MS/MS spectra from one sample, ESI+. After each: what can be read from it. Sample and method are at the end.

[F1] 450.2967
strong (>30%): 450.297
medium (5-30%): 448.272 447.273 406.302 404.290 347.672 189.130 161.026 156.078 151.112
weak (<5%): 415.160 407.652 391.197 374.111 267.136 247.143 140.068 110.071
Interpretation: Precursor loses CH2O2 to 404.290. Low-mass fragments fit 151.112 C10H15O+, 110.071 C5H8N3+. Possible markers: 110.071 (histidine immonium). Retention time: 250 s.

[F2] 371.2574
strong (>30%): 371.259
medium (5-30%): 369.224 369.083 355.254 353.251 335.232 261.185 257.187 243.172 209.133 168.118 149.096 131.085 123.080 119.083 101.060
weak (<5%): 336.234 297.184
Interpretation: The ion is C24H35O3+. Retention time: 265 s.

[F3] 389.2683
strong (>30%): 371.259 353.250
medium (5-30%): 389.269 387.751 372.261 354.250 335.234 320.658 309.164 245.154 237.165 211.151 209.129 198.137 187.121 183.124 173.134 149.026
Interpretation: Likely formula C24H36O4 ([M+H]+, ion C24H37O4+). Retention time: 274 s.

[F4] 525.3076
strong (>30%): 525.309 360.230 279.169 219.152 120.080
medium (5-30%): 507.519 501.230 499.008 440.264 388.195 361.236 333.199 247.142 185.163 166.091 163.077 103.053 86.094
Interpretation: Ion formula probably C29H41N4O5+. Retention time: 247 s.

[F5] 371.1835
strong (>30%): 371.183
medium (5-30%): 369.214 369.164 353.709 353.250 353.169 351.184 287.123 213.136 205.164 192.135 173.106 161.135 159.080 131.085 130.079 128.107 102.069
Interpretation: Ion formula probably C20H28NaO5+. This scan alone may not settle the call. Retention time: 250 s.

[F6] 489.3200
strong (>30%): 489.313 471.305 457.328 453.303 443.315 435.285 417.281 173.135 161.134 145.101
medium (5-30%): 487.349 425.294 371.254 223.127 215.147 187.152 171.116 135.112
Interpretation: Precursor loses CH2O2 to 443.315. Low-mass fragments fit 171.116 C13H15+, 145.101 C11H13+, 135.112 C5H15N2O2+. Retention time: 272 s.

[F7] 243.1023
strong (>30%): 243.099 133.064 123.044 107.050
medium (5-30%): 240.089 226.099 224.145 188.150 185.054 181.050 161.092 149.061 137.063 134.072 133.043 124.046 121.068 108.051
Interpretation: Low-mass fragments fit 123.044 C7H7O2+. Retention time: 260 s.

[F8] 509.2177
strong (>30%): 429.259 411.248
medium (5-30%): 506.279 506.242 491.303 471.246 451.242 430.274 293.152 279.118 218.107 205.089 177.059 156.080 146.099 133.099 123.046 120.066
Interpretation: Ion formula probably C24H38NaO8S+. Retention time: 276 s.

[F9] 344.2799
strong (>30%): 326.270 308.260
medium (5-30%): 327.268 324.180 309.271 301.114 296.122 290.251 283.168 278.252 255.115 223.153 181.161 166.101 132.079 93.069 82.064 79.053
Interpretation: Ion formula probably C19H38NO4+. Retention time: 245 s.

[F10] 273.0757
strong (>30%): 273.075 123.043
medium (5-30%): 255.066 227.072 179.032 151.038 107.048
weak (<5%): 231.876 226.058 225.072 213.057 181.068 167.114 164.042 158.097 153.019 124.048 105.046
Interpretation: The ion is C15H13O5+. This scan alone may not settle the call. Retention time: 243 s.
Candidates for C15H12O5 [M+H]+, with the chance of each: BIDD:ER0071, O=C1c2c(O)cc(O)cc2OCC1c1ccc(O)cc1 (0.22); none of these (0.78)
Peaks: m/z 107.048 C7H7O+ loss of C8H6O4; m/z 123.043 C7H7O2+ loss of C8H6O3; m/z 151.038 C8H7O3+ loss of C7H6O2; m/z 179.032 C9H7O4+ loss of C6H6O; m/z 255.066 C15H11O4+ loss of H2O; m/z 273.075 C15H13O5+ (precursor)

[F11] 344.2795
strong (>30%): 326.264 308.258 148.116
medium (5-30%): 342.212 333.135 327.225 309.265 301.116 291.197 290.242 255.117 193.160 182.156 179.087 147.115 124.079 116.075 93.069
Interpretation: The ion is C19H38NO4+. Some main peaks are unassigned, so the spectrum may be mixed. Retention time: 242 s.

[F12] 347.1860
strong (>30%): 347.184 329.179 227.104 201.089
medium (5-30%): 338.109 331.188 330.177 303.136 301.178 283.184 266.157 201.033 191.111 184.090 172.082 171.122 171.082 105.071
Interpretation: The ion is C20H27O5+. This scan alone may not settle the call. Some main peaks are unassigned, so the spectrum may be mixed. Retention time: 248 s.

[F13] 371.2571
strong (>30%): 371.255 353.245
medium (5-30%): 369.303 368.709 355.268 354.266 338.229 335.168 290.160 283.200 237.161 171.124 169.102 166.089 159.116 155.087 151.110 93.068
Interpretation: Ion formula probably C24H35O3+. Retention time: 275 s.

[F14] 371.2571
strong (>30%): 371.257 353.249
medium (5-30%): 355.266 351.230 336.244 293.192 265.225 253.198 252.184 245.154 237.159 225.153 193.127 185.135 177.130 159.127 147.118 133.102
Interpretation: Ion formula probably C24H35O3+. Retention time: 274 s.

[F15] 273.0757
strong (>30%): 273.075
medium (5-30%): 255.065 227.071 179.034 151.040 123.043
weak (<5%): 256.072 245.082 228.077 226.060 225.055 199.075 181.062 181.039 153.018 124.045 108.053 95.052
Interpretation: Tentatively BIDD:ER0071, O=C1c2c(O)cc(O)cc2OCC1c1ccc(O)cc1 (C15H12O5, [M+H]+). Likely class: Isoflavonoids. Retention time: 244 s.
Candidates for C15H12O5 [M+H]+, with the chance of each: BIDD:ER0071, O=C1c2c(O)cc(O)cc2OCC1c1ccc(O)cc1 (0.50); 6-Hydroxydihydrodaidzein, O=C1c2cc(O)c(O)cc2OCC1c1ccc(O)cc1 (0.18); 8-Hydroxydihydrodaidzein, O=C1c2ccc(O)c(O)c2OCC1c1ccc(O)cc1 (0.05); 7,8-dihydroxy-3-(4-hydroxyphenyl)-3,4-dihydrochromen-2-one, O=C1Oc2c(ccc(O)c2O)CC1c1ccc(O)cc1 (0.04); none of these (0.23)
Peaks: m/z 123.043 C7H7O2+ loss of C8H6O3; m/z 153.018 C7H5O4+ loss of C8H8O; m/z 179.034 C9H7O4+ loss of C6H6O; m/z 199.075 C13H11O2+ loss of C2H2O3; m/z 225.055 C14H9O3+ loss of CH4O2; m/z 255.065 C15H11O4+ loss of H2O; m/z 273.075 C15H13O5+ (precursor)

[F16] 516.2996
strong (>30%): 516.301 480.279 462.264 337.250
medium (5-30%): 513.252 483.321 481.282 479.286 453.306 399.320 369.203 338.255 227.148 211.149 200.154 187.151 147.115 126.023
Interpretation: Likely formula C26H45NO7S ([M+H]+, ion C26H46NO7S+). Retention time: 274 s.

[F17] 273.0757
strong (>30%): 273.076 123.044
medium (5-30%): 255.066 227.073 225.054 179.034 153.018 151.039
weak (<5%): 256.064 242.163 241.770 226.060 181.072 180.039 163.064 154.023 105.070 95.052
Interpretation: The ion is C15H13O5+. This scan alone may not settle the call. Retention time: 243 s.
Peaks: m/z 105.070 C8H9+ loss of C7H4O5; m/z 123.044 C7H7O2+ loss of C8H6O3; m/z 151.039 C8H7O3+ loss of C7H6O2; m/z 153.018 C7H5O4+ loss of C8H8O; m/z 179.034 C9H7O4+ loss of C6H6O; m/z 225.054 C14H9O3+ loss of CH4O2; m/z 273.076 C15H13O5+ (precursor)

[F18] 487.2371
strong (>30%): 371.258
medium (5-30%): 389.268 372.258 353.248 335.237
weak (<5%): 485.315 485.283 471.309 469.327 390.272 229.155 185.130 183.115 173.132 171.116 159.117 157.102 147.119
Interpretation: Ion formula probably C24H39O8S+. This scan alone may not settle the call. Some main peaks are unassigned, so the spectrum may be mixed. Retention time: 275 s.

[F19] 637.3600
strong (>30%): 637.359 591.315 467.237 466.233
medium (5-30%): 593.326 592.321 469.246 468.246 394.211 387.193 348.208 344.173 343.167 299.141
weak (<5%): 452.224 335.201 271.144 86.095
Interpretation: Ion formula probably C35H49N4O7+. Retention time: 250 s.
Peaks: m/z 271.144 C16H19N2O2+; m/z 335.201 C23H27O2+; m/z 344.173 C19H24N2O4+•; m/z 394.211 C23H28N3O3+; m/z 466.233 C26H32N3O5+ loss of C9H17NO2; m/z 468.246 C26H34N3O5+ loss of C9H15NO2; m/z 591.315 C33H43N4O6+ loss of C2H6O; m/z 637.359 C35H49N4O7+ (precursor)

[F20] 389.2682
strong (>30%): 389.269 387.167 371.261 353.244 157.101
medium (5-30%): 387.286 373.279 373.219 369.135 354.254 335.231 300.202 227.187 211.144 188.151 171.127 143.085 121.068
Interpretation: Ion formula probably C24H37O4+. Retention time: 267 s.

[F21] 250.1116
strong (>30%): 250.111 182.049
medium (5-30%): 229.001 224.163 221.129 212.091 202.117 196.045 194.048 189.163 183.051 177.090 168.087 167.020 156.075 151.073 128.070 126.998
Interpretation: Ion formula probably C11H16N5S+. This scan alone may not settle the call. Retention time: 265 s.

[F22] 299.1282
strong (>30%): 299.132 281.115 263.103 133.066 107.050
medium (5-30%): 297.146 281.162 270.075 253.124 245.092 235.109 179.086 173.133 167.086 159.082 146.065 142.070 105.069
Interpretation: Precursor loses C5H8O4 to 167.086. Low-mass fragments fit 173.133 C13H17+, 105.069 C8H9+. Retention time: 265 s.

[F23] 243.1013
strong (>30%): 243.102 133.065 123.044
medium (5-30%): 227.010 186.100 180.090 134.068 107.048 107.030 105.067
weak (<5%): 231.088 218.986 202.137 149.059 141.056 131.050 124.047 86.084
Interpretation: Likely formula C15H14O3 ([M+H]+, ion C15H15O3+). This scan alone may not settle the call. Retention time: 259 s.
Candidates for C15H14O3 [M+H]+, with the chance of each: Equol, Oc1ccc(C2COc3cc(O)ccc3C2)cc1 (0.23); 2-(3-hydroxyphenyl)-3,4-dihydro-2H-chromen-7-ol, Oc1cccc(C2CCc3ccc(O)cc3O2)c1 (0.03); none of these (0.74)
Peaks: m/z 107.048 C7H7O+ loss of C8H8O2; m/z 123.044 C7H7O2+ loss of C8H8O; m/z 133.065 C9H9O+ loss of C6H6O2; m/z 149.059 C9H9O2+ loss of C6H6O; m/z 243.102 C15H15O3+ (precursor)

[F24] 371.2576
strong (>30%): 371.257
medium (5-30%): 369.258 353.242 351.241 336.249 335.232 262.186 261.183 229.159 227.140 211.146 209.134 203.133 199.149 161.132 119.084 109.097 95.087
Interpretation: The ion is C24H35O3+. Retention time: 266 s.

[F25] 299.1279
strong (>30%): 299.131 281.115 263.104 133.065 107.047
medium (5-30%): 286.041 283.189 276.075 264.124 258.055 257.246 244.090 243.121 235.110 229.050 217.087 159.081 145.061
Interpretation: Unassigned. Retention time: 268 s.

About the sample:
Sample origin: Mus musculus
Acquired on: maXis
Run details: material: feces; method: reverse phase C18, ESI positive, maXis Impact HD; health: TGFbRflox/flox; antibiotics: none; time: 2-3 months; strain: FVB; treatment: normal chow diet; extract: ethanol-water (9:1)
Data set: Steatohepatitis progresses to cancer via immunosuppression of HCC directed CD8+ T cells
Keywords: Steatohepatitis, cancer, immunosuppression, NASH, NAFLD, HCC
